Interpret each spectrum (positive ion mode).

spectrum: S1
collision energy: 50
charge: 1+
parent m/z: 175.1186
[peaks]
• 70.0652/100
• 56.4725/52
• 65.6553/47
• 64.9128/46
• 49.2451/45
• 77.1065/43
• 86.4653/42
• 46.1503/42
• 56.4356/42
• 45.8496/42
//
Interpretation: Likely formula C6H14N4O2 ([M+H]+, ion C6H15N4O2+). Some main peaks are unassigned, so the spectrum may be mixed. RT 13.0 min.

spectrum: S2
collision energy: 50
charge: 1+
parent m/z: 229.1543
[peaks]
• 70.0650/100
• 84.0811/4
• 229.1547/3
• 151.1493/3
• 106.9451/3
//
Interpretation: Likely formula C11H20N2O3 ([M+H]+, ion C11H21N2O3+). Confidence 0.74. RT 13.0 min.
Annotated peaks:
- m/z 70.0650 C4H8N+
- m/z 84.0811 C5H10N+
- m/z 229.1547 C11H21N2O3+ precursor

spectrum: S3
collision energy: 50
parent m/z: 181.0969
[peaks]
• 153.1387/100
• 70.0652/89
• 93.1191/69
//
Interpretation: Composition C9H13N2O2+; not identified further. Possibly formed in the source. Some main peaks are unassigned, so the spectrum may be mixed. The spectrum may be mixed. RT 13.0 min.

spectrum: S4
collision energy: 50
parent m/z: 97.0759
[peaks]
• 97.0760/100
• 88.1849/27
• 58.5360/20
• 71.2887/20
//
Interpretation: Composition C5H9N2+; not identified further. This scan alone may not settle the call. RT 13.0 min.

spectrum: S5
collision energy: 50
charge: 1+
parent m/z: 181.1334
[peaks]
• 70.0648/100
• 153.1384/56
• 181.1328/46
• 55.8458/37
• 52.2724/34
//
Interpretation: Composition C10H17N2O+; not identified further. Confidence 1.00. RT 13.0 min.
Annotated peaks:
- m/z 70.0648 C4H8N+
- m/z 153.1384 C9H17N2+ loss of CO
- m/z 181.1328 C10H17N2O+ precursor

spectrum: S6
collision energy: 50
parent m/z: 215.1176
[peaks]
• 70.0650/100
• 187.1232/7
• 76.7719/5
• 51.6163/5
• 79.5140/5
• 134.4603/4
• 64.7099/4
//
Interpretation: Composition C13H15N2O+; not identified further. Confidence 0.95. The spectrum may be mixed. RT 13.1 min.
Annotated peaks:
- m/z 70.0650 C4H8N+
- m/z 187.1232 C12H15N2+ loss of CO

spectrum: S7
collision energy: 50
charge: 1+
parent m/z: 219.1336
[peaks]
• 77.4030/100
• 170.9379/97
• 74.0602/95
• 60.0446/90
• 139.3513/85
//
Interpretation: Ion formula probably C9H19N2O4+. Some main peaks are unassigned, so the spectrum may be mixed. RT 13.2 min.

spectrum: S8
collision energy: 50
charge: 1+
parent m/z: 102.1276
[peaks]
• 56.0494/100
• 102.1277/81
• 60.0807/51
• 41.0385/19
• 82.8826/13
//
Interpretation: Composition C6H16N+; not identified further. RT 13.2 min.

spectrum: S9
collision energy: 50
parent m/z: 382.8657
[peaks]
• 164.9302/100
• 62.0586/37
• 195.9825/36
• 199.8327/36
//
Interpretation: Reads as inorganic or metal-containing ion. Confidence 0.65. RT 13.2 min.

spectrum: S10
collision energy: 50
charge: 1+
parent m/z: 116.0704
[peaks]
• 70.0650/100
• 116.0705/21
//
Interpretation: Likely Proline, O=C(O)C1CCCN1 (C5H9NO2, [M+H]+). Likely class: Carboxylic acids and derivatives. This scan alone may not settle the call. Confidence 0.84. RT 13.2 min.
Annotated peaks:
- m/z 70.0650 C4H8N+ pyrrolinium (proline/pyrrolidine immonium)
- m/z 116.0705 C5H10NO2+ precursor
Ranked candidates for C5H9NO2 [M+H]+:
- Proline, O=C(O)C1CCCN1: 84%
- none of these: 16%

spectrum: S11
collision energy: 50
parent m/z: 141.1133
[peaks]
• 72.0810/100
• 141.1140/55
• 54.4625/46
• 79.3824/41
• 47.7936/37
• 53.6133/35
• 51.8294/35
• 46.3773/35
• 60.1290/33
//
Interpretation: Composition C6H13N4+; not identified further. This scan alone may not settle the call. Some main peaks are unassigned, so the spectrum may be mixed. The spectrum may be mixed. RT 13.2 min.

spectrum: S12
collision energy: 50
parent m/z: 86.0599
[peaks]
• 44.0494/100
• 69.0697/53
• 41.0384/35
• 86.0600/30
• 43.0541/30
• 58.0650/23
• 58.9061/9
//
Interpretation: Likely formula C4H7NO ([M+H]+, ion C4H8NO+). Confidence 0.89. The spectrum may be mixed. RT 13.3 min.
Annotated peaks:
- m/z 41.0384 C3H5+ loss of CH3NO
- m/z 43.0541 C3H7+ loss of HNCO
- m/z 44.0494 C2H6N+ loss of C2H2O
- m/z 58.0650 C3H8N+ loss of CO
- m/z 86.0600 C4H8NO+ precursor
Ranked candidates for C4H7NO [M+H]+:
- pyrrolidin-3-one, O=C1CCNC1: 10%
- 2-methylazetidin-3-one, CC1NCC1=O: 3%
- none of these: 87%

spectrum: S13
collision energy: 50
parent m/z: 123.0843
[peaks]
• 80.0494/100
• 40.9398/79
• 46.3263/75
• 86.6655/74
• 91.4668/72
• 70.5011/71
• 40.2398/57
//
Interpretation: Ion formula probably C4H12NO3+. What was isolated is the M+1 isotope of that ion. The spectrum may be mixed. RT 13.3 min.

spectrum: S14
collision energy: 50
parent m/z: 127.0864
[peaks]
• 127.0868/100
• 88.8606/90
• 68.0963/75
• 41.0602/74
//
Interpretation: Composition C6H11N2O+; not identified further. Another ion of the same compound would help confirm this. Some main peaks are unassigned, so the spectrum may be mixed. RT 13.4 min.

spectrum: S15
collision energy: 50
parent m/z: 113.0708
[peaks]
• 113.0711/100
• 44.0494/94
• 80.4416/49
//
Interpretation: Composition C5H9N2O+; not identified further. This scan alone may not settle the call. Confidence 0.92. RT 13.5 min.
Annotated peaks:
- m/z 44.0494 C2H6N+ loss of C3H3NO
- m/z 113.0711 C5H9N2O+ precursor

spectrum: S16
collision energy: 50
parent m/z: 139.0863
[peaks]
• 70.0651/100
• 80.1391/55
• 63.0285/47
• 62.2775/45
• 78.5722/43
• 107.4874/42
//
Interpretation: Composition C7H11N2O+; not identified further. This scan alone may not settle the call. Some main peaks are unassigned, so the spectrum may be mixed. The spectrum may be mixed. RT 13.5 min.

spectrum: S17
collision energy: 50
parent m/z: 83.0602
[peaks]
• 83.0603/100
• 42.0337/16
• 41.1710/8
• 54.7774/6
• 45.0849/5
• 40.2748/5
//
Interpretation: Composition C4H7N2+; not identified further. This scan alone may not settle the call. RT 13.5 min.

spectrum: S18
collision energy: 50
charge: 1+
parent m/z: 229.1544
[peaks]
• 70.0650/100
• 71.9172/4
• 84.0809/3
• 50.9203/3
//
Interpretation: Likely formula C11H20N2O3 ([M+H]+, ion C11H21N2O3+). Likely class: Carboxylic acids and derivatives. Confidence 0.73. RT 13.5 min.
Annotated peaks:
- m/z 70.0650 C4H8N+

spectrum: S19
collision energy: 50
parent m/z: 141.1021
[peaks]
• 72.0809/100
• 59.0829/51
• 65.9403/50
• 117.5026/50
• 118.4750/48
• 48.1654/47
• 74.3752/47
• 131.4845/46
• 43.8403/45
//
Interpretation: Likely formula C7H12N2O ([M+H]+, ion C7H13N2O+). Some main peaks are unassigned, so the spectrum may be mixed. The spectrum may be mixed. RT 13.5 min.

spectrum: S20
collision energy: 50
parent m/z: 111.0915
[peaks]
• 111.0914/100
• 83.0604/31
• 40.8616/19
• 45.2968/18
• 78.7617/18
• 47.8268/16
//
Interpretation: Composition C6H11N2+; not identified further. This scan alone may not settle the call. RT 13.5 min.

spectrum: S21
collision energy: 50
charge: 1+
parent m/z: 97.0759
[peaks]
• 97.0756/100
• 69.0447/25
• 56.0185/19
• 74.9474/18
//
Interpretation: Composition C5H9N2+; not identified further. RT 13.5 min.

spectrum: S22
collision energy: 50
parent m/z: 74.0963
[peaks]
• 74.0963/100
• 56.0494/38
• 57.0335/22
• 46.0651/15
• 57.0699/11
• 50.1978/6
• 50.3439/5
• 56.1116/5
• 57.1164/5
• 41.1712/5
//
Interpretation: Likely formula C4H11N ([M+H]+, ion C4H12N+). RT 13.6 min.

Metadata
Instrument: Thermo Orbitrap Exploris 240
Sample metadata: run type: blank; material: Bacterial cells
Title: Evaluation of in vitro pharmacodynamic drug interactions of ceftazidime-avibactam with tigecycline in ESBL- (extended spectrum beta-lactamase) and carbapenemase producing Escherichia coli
